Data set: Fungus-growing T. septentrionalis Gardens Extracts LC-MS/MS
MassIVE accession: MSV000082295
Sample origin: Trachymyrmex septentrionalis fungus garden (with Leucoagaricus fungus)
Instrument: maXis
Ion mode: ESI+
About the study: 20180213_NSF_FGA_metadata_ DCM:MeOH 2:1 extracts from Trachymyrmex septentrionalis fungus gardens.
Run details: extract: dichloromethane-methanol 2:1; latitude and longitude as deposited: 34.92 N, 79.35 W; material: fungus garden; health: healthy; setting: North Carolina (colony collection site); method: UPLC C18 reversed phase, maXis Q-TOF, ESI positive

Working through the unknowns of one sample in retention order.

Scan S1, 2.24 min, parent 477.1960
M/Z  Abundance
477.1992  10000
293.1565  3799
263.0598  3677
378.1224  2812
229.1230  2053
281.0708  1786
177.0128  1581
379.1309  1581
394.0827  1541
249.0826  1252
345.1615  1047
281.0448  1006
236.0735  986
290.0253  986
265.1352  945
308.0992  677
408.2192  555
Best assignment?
C20H30N4NaO8+; most likely C20H30N4O8 as [M+Na]+. No structure assigned. This ion alone may not settle the call. Confidence 0.76.
Peaks: 177.0128 C2H6N2NaO6+ | 229.1230 C15H17O2+ | 236.0735 C6H15NNaO7+ | 263.0598 C5H12N4NaO7+ | 265.1352 C17H17N2O+ | 293.1565 C12H22N4NaO3+ | 345.1615 C13H26N2NaO7+ | 477.1992 C20H30N4NaO8+ (precursor)

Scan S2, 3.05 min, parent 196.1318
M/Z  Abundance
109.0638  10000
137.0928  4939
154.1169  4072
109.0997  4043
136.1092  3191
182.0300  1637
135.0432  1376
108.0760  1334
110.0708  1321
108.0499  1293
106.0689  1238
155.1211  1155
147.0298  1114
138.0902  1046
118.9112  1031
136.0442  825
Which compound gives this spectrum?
The ion is C11H18NO2+. This scan alone may not settle the call. Much of the strong signal is not assigned to this ion.

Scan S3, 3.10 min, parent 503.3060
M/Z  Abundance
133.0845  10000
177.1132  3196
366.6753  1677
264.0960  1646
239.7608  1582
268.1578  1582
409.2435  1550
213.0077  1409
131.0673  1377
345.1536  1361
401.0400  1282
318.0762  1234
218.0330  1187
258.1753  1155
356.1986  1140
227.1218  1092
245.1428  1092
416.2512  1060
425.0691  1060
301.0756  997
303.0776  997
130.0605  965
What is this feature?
Best ion formula, uncertain: C22H47O12+. This ion alone may not settle the call.
